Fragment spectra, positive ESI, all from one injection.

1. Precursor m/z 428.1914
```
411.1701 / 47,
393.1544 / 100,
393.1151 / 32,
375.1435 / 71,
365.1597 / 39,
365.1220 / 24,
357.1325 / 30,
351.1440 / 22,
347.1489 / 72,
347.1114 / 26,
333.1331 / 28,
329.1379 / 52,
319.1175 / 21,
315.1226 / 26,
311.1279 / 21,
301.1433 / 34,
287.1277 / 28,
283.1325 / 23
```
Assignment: Likely formula C20H26O9 ([M+NH4]+, ion C20H30NO9+). Retention time: 298 s.

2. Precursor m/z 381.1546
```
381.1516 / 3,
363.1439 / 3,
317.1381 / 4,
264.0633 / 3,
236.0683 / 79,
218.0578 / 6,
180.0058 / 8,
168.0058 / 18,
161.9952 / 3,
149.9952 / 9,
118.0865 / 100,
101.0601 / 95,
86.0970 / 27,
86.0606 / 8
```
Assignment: Fragments with one fitting formula: 118.0865 C5H12NO2+, 101.0601 C5H9O2+, 86.0970 C5H12N+, 86.0606 C4H8NO+. Often a marker: 86.0970 (leucine or isoleucine immonium); isomers are possible. Retention time: 298 s.

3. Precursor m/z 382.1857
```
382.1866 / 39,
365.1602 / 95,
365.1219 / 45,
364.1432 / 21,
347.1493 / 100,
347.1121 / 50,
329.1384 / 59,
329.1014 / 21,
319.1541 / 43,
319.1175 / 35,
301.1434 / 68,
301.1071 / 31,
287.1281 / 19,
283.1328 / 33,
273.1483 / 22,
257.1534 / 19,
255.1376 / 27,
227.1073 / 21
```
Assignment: Likely formula C19H24O7 ([M+NH4]+, ion C19H28NO7+). Retention time: 300 s.

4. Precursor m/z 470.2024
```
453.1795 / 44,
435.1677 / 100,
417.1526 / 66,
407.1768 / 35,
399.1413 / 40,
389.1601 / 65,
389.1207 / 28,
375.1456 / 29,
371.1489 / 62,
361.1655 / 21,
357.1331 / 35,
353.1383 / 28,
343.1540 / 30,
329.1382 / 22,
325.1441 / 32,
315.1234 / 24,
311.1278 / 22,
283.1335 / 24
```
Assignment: Likely formula C22H28O10 ([M+NH4]+, ion C22H32NO10+). Retention time: 300 s.

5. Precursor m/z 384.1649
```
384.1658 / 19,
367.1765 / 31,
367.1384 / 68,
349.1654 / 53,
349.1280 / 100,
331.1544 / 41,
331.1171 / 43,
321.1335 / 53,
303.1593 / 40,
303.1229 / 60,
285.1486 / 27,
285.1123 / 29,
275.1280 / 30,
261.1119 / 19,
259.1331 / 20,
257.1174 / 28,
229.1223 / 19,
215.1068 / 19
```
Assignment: Likely formula C18H22O8 ([M+NH4]+, ion C18H26NO8+). Retention time: 301 s.

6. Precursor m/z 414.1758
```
397.1461 / 47,
379.1770 / 38,
379.1385 / 100,
361.1655 / 41,
361.1281 / 58,
351.1441 / 55 C18H23O7+ loss of CH5NO2,
343.1545 / 20,
343.1176 / 19,
337.1284 / 21,
333.1702 / 27,
333.1336 / 65 C18H21O6+ loss of CH7NO3,
319.1178 / 26 C17H19O6+ loss of C2H9NO3,
315.1593 / 30,
315.1227 / 35,
305.1386 / 28 C17H21O5+ loss of C2H7NO4,
287.1284 / 29 C17H19O4+ loss of C2H9NO5,
273.1126 / 24 C16H17O4+ loss of C3H11NO5,
245.1172 / 21 C15H17O3+ loss of C4H11NO6
```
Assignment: Likely formula C19H24O9 ([M+NH4]+, ion C19H28NO9+). Retention time: 303 s.

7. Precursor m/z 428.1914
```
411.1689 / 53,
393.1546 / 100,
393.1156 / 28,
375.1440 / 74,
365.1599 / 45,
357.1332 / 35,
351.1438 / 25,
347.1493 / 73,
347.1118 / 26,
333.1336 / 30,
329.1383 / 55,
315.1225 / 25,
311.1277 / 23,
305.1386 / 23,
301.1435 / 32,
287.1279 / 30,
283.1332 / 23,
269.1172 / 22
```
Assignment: Likely formula C20H26O9 ([M+NH4]+, ion C20H30NO9+). Retention time: 304 s.

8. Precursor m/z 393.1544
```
378.1603 / 40,
377.1616 / 97,
377.1231 / 44,
359.1496 / 85,
349.1666 / 40 C19H25O6+ loss of CO2,
341.1393 / 40,
331.1547 / 100 C19H23O5+ loss of CH2O3,
331.1178 / 50,
317.1392 / 48 C18H21O5+ loss of C2H4O3,
313.1438 / 76 C19H21O4+ loss of CH4O4,
303.1239 / 39 C17H19O5+ loss of C3H6O3,
285.1488 / 56 C18H21O3+ loss of C2H4O5,
271.1331 / 53 C17H19O3+ loss of C3H6O5,
253.1230 / 39 C17H17O2+ loss of C3H8O6,
243.1380 / 46 C16H19O2+ loss of C4H6O6,
229.1217 / 43,
215.1066 / 49 C14H15O2+ loss of C6H10O6,
157.1013 / 43
```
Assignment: Tentative composition C20H25O8+. Retention time: 304 s.

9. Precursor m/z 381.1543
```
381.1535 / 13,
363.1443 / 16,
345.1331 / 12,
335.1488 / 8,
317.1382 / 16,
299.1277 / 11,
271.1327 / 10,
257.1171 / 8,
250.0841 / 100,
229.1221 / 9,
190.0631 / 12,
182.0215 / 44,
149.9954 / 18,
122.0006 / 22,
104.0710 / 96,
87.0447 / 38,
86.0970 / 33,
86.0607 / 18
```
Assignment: Mass differences fit H2O to 363.1443. Fragments with one fitting formula: 104.0710 C4H10NO2+, 87.0447 C4H7O2+, 86.0970 C5H12N+, 86.0607 C4H8NO+. Often a marker: 86.0970 (leucine or isoleucine immonium); isomers are possible. Retention time: 304 s.

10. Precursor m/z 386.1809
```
369.1562 / 50 C18H25O8+ loss of NH3,
351.1438 / 100,
351.1075 / 17,
333.1349 / 62 C18H21O6+ loss of 2 H2O + NH3,
323.1506 / 40 C17H23O6+ loss of CH5NO2,
315.1243 / 21 C18H19O5+ loss of H9NO3,
305.1396 / 66 C17H21O5+ loss of CH7NO3,
291.1241 / 22 C16H19O5+ loss of C2H9NO3,
287.1292 / 39 C17H19O4+ loss of CH9NO4,
277.1448 / 22 C16H21O4+ loss of C2H7NO4,
273.1135 / 18 C16H17O4+ loss of C2H11NO4,
263.1292 / 18 C15H19O4+ loss of C3H9NO4,
259.1342 / 30 C16H19O3+ loss of C2H9NO5,
245.1174 / 24 C15H17O3+ loss of C3H11NO5,
217.1225 / 18 C14H17O2+ loss of C4H11NO6,
133.0861 / 19,
103.0395 / 23 C4H7O3+,
89.0604 / 26 C4H9O2+
```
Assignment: Likely formula C18H24O8 ([M+NH4]+, ion C18H28NO8+). Retention time: 305 s.

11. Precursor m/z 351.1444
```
351.1458 / 100 C18H23O7+ (precursor),
333.1722 / 33,
333.1343 / 77 C18H21O6+ loss of H2O,
315.1597 / 32,
315.1230 / 48 C18H19O5+ loss of 2 H2O,
305.1390 / 64 C17H21O5+ loss of CH2O2,
287.1283 / 75 C17H19O4+ loss of CH2O2 + H2O,
273.1128 / 35 C16H17O4+ loss of C2H6O3,
269.1176 / 38 C17H17O3+ loss of CH6O4,
259.1335 / 46 C16H19O3+ loss of C2H4O4,
245.1167 / 39,
243.1382 / 32 C16H19O2+ loss of C2H4O5,
241.1224 / 48 C16H17O2+ loss of C2H6O5,
227.1071 / 42 C15H15O2+ loss of C3H8O5,
213.1273 / 35 C15H17O+ loss of C3H6O6,
199.1119 / 38 C14H15O+ loss of C4H8O6,
171.1170 / 37 C13H15+ loss of C5H8O7,
157.1014 / 34
```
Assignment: Likely formula C18H22O7 ([M+H]+, ion C18H23O7+). Retention time: 305 s.

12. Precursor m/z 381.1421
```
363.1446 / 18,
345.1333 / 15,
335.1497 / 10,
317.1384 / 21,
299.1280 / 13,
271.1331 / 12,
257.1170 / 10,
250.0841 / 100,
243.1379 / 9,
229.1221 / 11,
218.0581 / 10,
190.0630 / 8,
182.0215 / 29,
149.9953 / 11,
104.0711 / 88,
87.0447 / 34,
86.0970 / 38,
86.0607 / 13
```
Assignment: Fragments with one fitting formula: 104.0711 C4H10NO2+, 87.0447 C4H7O2+, 86.0970 C5H12N+, 86.0607 C4H8NO+. Often a marker: 86.0970 (leucine or isoleucine immonium); isomers are possible. Retention time: 306 s.

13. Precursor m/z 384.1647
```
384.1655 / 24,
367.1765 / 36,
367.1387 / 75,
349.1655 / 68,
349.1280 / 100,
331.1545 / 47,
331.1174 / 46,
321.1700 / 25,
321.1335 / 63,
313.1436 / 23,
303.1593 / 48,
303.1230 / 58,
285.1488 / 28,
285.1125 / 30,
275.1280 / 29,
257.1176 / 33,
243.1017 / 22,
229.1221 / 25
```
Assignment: Likely formula C18H22O8 ([M+NH4]+, ion C18H26NO8+). Retention time: 307 s.

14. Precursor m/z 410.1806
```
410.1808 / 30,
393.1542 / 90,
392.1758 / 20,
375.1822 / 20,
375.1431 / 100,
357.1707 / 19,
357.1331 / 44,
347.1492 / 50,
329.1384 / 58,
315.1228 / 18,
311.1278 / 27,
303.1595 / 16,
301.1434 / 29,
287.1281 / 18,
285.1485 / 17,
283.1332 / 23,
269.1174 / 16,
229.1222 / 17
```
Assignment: Likely formula C20H24O8 ([M+NH4]+, ion C20H28NO8+). Retention time: 307 s.

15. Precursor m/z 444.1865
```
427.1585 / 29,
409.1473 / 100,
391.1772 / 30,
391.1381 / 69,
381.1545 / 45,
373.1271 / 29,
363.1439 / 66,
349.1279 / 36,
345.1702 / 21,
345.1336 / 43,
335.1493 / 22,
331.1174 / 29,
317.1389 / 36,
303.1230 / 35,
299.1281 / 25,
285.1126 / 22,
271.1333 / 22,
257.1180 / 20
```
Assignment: Likely formula C20H26O10 ([M+NH4]+, ion C20H30NO10+). Retention time: 309 s.

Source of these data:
Source given for the study: environmental samples
MS platform: Q Exactive
Preparation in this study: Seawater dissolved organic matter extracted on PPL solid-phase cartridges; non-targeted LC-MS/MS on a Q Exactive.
Extract: PPL solid-phase extraction
Material: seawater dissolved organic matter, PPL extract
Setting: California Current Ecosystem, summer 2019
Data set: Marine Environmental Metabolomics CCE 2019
